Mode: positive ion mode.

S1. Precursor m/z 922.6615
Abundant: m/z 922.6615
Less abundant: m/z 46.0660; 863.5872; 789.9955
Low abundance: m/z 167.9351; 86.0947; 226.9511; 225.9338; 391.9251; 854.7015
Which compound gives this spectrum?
Losses from the precursor: C3H9N to 863.5872. By mass alone: 46.0660 C2H8N+. No formula scored well. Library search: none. Elutes at 16.7 min.

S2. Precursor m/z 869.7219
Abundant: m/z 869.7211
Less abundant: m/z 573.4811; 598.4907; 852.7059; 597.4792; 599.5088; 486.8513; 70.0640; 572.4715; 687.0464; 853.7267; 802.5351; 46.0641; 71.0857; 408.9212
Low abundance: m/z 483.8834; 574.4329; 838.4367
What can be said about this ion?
By mass alone: 71.0857 C5H11+, 70.0640 C4H8N+, 46.0641 C2H8N+. Commonly read as 70.0640 (proline immonium), though other structures fit. No formula scored well. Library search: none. Elutes at 16.7 min.

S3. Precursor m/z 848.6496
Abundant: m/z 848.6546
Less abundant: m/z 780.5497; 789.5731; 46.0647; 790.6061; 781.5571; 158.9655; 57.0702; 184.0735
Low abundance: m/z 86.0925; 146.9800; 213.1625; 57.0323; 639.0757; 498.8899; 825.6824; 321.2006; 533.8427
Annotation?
Losses from the precursor: C3H9N to 789.5731. By mass alone: 57.0702 C4H9+, 57.0323 C3H5O+, 46.0647 C2H8N+. No formula scored well. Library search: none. Elutes at 16.8 min.

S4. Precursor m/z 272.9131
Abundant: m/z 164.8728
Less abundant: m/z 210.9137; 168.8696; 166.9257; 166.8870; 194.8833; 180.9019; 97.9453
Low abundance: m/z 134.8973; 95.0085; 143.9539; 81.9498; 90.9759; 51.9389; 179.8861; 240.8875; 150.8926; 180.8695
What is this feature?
Likely inorganic or metal-containing ion. Elutes at 16.8 min.

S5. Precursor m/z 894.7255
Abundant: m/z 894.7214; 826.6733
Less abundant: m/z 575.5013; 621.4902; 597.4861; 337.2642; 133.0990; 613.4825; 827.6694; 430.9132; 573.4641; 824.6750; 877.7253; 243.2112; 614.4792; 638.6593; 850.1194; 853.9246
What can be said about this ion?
No formula scored well. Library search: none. Elutes at 16.8 min.

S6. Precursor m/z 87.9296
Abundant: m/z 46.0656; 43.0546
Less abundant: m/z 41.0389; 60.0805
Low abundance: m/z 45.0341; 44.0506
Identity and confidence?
No formula scored well. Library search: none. Elutes at 16.8 min.

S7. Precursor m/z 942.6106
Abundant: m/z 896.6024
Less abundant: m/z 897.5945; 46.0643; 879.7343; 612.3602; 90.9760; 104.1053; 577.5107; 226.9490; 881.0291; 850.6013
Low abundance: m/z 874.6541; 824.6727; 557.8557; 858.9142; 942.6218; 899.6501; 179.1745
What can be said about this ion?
Losses from the precursor: CH2O2 to 896.6024. By mass alone: 46.0643 C2H8N+. No formula scored well. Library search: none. Elutes at 16.9 min.

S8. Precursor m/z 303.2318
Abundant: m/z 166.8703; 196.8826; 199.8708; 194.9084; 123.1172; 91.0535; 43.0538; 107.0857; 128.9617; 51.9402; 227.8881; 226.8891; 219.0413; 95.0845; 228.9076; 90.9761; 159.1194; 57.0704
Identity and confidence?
Ion formula probably C20H31O2+. Some main peaks are unassigned, so the spectrum may be mixed. Elutes at 16.9 min.

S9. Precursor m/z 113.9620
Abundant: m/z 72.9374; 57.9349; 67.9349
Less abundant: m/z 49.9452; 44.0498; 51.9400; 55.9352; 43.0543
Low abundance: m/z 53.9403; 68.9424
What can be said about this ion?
Likely inorganic or metal-containing ion. Elutes at 16.9 min.

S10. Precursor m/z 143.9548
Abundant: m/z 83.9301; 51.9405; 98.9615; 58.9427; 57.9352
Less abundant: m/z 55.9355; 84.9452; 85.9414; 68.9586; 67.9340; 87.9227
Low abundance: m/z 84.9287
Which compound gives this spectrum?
Likely inorganic or metal-containing ion. Elutes at 17.0 min.

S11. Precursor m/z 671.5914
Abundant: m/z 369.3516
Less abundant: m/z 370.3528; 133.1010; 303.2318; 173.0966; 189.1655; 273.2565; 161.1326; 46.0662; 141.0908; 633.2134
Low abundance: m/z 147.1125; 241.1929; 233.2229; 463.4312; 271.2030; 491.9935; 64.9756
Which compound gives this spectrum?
By mass alone: 161.1326 C12H17+, 133.1010 C10H13+, 46.0662 C2H8N+. No formula scored well. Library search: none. Elutes at 17.0 min.

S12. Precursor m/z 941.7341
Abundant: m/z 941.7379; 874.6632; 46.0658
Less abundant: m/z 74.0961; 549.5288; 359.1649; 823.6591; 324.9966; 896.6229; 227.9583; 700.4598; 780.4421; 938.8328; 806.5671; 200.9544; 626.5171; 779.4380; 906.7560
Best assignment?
By mass alone: 74.0961 C4H12N+, 46.0658 C2H8N+. No formula scored well. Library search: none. Elutes at 17.1 min.

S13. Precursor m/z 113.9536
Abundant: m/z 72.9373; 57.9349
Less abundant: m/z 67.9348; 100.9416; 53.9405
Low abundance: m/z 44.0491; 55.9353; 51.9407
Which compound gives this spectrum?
Likely inorganic or metal-containing ion. Elutes at 17.1 min.

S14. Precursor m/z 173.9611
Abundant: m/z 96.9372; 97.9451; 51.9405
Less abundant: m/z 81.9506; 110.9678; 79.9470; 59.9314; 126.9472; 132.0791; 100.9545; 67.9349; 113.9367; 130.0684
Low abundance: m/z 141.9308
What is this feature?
Likely inorganic or metal-containing ion. Elutes at 17.2 min.

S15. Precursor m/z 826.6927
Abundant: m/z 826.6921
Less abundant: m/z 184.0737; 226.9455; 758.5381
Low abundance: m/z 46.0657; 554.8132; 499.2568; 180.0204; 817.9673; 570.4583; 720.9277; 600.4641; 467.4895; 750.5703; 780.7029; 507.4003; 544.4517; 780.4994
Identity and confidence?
By mass alone: 46.0657 C2H8N+. No formula scored well. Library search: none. Elutes at 17.2 min.

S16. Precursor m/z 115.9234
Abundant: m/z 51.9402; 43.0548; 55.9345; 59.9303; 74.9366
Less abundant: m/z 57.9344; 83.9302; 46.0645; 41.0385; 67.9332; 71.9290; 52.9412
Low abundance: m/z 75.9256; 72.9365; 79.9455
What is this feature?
Likely inorganic or metal-containing ion. Elutes at 17.3 min.

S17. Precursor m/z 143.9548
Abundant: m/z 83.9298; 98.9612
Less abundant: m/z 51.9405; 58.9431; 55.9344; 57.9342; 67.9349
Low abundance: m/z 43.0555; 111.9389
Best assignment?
Likely inorganic or metal-containing ion. Elutes at 17.4 min.

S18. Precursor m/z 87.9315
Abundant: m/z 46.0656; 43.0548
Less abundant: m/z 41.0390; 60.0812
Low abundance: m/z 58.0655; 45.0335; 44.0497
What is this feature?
No formula scored well. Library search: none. Elutes at 17.6 min.

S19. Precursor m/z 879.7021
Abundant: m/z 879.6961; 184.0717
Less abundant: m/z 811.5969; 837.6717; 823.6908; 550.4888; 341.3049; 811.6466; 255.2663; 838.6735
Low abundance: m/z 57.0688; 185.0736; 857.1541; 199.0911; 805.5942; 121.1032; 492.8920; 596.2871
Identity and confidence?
Tentatively the lipid PC O-44:5 (C52H96NO7P, [M+H]+). The selected precursor is its M+1 isotope peak. Elutes at 17.7 min.

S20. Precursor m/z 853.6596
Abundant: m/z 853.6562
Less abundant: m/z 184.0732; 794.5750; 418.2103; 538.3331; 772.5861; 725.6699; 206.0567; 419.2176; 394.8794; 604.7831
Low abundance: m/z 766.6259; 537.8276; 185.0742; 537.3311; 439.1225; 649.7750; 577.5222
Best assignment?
No formula scored well. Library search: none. Elutes at 17.7 min.

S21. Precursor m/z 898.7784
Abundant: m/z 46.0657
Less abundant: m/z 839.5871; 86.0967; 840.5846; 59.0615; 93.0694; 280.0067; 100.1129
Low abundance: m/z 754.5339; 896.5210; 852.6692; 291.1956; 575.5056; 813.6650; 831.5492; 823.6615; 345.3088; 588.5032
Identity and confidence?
By mass alone: 100.1129 C6H14N+, 93.0694 C7H9+, 86.0967 C5H12N+, 59.0615 C2H7N2+, 46.0657 C2H8N+. No formula scored well. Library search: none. Elutes at 17.7 min.

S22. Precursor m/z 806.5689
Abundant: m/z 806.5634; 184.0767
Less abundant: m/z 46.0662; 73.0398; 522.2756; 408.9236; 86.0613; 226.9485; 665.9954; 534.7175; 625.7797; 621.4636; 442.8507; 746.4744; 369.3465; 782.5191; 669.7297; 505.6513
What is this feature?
Likely the lipid PC 38:6 (C46H80NO8P, [M+H]+). Elutes at 17.7 min.

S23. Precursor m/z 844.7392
Abundant: m/z 46.0655
Less abundant: m/z 125.1290; 772.1927; 413.1320; 571.4599; 837.6817; 186.0748 [C8H12NO4+]; 727.6425 [C51H83O2+ (C2H15NO4 lost)]
Low abundance: m/z 661.4656; 690.8038; 677.2212; 598.4861; 837.6216; 799.4943
What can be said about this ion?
Ion formula probably C53H98NO6+. Elutes at 17.8 min.

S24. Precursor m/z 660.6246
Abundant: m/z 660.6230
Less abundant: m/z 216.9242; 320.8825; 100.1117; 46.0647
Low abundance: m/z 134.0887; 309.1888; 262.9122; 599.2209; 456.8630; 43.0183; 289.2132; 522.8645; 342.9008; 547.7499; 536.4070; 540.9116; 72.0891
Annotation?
By mass alone: 100.1117 C6H14N+, 46.0647 C2H8N+, 43.0183 C2H3O+. No formula scored well. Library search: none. Elutes at 17.8 min.

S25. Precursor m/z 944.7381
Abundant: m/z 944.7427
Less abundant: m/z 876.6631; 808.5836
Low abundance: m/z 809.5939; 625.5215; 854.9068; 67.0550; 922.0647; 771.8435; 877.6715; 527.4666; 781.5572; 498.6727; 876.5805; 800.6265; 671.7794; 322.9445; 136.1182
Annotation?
By mass alone: 67.0550 C5H7+. No formula scored well. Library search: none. Elutes at 17.9 min.

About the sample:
Organism or sample type: Homo sapiens
Mass spectrometer: 6545 Q-TOF LC/MS
Study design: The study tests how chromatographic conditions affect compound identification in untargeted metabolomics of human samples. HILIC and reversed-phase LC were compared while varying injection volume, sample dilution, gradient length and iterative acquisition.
Method: reversed-phase LC
Dose: 5 uL injection
Study: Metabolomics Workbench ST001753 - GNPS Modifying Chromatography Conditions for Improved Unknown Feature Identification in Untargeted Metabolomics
